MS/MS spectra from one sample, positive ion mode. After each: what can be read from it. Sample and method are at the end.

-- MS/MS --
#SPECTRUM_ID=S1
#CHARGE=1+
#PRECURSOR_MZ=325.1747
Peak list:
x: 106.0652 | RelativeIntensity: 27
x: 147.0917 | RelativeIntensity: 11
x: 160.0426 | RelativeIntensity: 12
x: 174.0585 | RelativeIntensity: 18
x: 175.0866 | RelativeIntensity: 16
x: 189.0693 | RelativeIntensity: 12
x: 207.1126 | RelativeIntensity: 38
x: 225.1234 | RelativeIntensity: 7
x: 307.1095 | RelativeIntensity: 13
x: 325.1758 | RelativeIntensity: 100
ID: Small ions: 147.0917 C9H11N2+, 106.0652 C7H8N+. Formula: undetermined. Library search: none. RT 2.7 min.

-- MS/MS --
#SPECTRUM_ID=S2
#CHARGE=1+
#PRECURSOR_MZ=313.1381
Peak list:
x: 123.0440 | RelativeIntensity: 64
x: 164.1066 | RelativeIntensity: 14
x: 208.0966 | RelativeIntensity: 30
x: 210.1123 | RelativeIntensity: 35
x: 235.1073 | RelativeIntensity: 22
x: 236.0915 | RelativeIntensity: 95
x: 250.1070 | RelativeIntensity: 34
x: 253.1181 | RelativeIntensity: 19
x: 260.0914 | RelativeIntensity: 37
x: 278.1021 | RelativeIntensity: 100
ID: Neutral losses: H2O + NH3 to 278.1021, C2H4O2 to 253.1181. Ion formula probably C14H21N2O6+. RT 3.0 min.

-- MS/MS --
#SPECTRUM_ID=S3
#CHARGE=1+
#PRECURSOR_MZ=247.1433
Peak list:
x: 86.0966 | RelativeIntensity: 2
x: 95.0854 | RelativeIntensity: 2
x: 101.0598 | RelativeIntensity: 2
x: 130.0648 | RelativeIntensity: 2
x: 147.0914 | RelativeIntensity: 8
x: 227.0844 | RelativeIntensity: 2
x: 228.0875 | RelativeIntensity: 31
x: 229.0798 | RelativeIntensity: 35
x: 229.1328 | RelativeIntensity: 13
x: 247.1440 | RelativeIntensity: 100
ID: Neutral losses: H2O to 229.1328. Ion formula probably C14H19N2O2+. The call may need more than this one scan. RT 3.1 min.

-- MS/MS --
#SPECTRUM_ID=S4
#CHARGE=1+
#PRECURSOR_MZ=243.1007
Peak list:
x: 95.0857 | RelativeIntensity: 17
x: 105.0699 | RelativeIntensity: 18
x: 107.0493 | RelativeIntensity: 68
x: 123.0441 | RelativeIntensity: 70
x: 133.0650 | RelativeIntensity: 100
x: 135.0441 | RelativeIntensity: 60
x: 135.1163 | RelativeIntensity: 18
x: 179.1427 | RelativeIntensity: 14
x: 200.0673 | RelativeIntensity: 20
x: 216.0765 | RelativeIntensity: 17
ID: Composition C15H15O3+; not identified further. Class: Stilbenes. A better scan would help confirm this. RT 3.9 min.

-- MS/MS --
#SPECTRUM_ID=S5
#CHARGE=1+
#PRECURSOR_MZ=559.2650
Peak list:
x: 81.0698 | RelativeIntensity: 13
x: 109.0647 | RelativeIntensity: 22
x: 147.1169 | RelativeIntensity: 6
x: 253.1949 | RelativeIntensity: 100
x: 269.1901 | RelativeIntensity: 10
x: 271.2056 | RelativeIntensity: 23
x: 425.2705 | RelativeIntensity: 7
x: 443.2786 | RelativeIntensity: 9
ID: Small ions: 147.1169 C11H15+, 109.0647 C7H9O+, 81.0698 C6H9+. Formula: undetermined. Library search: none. RT 4.1 min.

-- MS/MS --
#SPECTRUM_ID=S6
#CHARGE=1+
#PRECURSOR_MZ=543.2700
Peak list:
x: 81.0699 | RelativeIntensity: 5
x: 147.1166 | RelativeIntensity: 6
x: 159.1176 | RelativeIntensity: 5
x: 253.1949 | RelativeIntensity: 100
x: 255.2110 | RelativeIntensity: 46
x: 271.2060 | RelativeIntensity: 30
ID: Small ions: 147.1166 C11H15+, 81.0699 C6H9+. Formula: undetermined. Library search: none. RT 5.0 min.

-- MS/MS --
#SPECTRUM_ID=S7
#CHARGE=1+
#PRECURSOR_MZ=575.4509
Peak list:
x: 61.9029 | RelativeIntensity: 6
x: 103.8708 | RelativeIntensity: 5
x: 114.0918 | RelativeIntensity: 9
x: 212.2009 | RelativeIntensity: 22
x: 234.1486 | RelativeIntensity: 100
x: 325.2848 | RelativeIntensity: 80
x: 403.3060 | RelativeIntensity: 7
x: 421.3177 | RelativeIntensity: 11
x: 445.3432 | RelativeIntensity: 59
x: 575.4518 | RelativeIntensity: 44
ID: Ion C33H59N4O4+, likely [M+H]+ of C33H58N4O4; structure open. RT 5.1 min.

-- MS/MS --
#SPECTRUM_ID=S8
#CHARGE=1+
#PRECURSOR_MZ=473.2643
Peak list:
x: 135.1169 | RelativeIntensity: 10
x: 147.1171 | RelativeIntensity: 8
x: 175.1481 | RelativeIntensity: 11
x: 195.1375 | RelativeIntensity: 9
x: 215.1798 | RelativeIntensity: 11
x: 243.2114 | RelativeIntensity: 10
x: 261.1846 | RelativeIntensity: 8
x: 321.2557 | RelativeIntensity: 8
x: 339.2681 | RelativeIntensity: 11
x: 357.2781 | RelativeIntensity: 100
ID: Ion formula probably C24H42O7P+. Much of the strong signal is not assigned to this ion. RT 5.5 min.

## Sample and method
Source: Equus quagga boehmi
Acquired on: Q Exactive
Preparation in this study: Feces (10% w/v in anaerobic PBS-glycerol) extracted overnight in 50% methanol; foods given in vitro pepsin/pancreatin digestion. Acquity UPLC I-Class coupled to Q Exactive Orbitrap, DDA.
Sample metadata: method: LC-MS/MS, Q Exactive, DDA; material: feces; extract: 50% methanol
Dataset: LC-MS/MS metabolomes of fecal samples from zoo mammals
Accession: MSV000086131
